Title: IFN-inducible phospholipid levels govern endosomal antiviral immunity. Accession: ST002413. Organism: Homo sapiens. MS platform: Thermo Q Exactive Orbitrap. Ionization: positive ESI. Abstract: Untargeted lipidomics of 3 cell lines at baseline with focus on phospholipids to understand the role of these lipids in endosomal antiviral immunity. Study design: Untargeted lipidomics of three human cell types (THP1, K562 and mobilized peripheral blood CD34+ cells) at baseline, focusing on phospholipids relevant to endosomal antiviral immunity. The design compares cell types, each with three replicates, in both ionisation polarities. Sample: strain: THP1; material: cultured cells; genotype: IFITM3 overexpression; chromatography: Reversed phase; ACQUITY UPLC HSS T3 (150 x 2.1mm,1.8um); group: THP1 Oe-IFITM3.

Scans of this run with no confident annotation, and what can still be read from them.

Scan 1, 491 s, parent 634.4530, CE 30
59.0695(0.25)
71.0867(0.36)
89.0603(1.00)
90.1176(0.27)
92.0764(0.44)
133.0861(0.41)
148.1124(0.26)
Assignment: Composition C33H64NO10+; not identified further. This scan alone may not settle the call. Estimated probability 0.97.

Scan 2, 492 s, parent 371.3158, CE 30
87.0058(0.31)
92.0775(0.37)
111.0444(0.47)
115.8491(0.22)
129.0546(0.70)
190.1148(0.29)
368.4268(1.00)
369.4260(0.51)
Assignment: Composition C22H43O4+; not identified further. This scan alone may not settle the call. Some main peaks are unassigned, so the spectrum may be mixed.

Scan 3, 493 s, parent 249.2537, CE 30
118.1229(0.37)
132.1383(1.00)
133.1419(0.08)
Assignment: Small ions: 132.1383 C7H18NO+, 118.1229 C6H16NO+.

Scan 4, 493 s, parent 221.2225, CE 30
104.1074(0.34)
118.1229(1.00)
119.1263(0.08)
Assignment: Small ions: 118.1229 C6H16NO+, 104.1074 C5H14NO+.

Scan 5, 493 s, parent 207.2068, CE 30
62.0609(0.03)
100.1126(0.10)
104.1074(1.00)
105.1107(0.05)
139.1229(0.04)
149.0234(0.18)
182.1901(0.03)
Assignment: The ion at 104.1074 would be the monomer if this is a proton-bound dimer. Small ions: 104.1074 C5H14NO+.

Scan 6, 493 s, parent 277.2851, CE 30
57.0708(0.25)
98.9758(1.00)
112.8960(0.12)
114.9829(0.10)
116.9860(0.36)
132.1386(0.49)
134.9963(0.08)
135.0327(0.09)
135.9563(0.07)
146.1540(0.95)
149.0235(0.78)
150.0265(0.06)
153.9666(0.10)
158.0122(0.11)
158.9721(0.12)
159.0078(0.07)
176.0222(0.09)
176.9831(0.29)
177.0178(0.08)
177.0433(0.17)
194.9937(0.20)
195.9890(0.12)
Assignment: Small ions: 146.1540 C8H20NO+, 132.1386 C7H18NO+.

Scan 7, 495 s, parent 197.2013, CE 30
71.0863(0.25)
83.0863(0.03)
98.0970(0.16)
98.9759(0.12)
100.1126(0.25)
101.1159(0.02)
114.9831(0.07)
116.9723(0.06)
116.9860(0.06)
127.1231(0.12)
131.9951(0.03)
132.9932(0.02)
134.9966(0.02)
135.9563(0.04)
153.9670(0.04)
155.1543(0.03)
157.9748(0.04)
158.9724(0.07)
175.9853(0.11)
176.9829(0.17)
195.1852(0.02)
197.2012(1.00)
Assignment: Mass differences fit C3H6 to 155.1543. Best ion formula, uncertain: C12H25N2+. The call may need more than this one scan. Estimated probability 0.61.

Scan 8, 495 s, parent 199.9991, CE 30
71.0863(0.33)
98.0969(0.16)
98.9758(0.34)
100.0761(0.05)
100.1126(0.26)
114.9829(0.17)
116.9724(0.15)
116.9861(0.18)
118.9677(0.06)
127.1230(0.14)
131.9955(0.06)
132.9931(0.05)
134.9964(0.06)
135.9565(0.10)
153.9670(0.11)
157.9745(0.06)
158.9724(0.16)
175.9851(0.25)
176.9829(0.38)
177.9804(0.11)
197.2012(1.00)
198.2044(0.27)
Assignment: No confident match or formula. The spectrum may be mixed.
